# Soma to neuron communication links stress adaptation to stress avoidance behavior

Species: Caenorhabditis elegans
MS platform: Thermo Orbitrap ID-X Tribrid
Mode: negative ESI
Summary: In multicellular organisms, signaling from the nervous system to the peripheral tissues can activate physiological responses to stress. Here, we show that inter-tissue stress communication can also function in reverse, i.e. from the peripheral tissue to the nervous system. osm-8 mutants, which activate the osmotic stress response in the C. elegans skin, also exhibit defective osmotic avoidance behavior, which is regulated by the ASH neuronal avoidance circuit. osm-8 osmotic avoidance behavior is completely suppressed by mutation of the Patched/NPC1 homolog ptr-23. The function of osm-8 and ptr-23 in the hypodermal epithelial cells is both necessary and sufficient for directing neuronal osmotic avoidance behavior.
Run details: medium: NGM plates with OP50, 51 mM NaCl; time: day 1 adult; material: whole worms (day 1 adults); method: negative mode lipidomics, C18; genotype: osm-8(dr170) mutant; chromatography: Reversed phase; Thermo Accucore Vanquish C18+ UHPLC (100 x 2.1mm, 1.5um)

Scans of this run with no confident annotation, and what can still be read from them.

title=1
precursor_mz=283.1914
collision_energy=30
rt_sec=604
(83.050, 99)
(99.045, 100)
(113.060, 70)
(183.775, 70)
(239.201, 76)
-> Tentative composition C16H27O4-. Confidence 0.90. The spectrum may be mixed.
Assigned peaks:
83.050 C5H7O-
99.045 C5H7O2- (loss of C11H20O2)
113.060 C6H9O2- (loss of C10H18O2)
239.201 C15H27O2- (loss of CO2)
Chance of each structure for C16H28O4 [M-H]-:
0.05 4,4-dimethyl-2-nonyl-5-oxooxolane-3-carboxylic acid, CCCCCCCCCC1OC(=O)C(C)(C)C1C(=O)O
0.04 3,6-dimethyl-1,2-dipropylcyclohexane-1,2-dicarboxylic acid, CCCC1(C(=O)O)C(C)CCC(C)C1(CCC)C(=O)O
0.91 other

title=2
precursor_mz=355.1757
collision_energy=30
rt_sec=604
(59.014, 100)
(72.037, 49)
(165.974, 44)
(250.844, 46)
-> Tentative composition C18H27O7-. This scan alone may not settle the call. The spectrum may be mixed.

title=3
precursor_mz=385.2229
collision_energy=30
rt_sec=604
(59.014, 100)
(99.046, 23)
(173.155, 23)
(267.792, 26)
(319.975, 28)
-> Tentative composition C20H33O7-. Confidence 0.72. The spectrum may be mixed.
Assigned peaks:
59.014 C2H3O2-
99.046 C5H7O2-
173.155 C10H21O2-
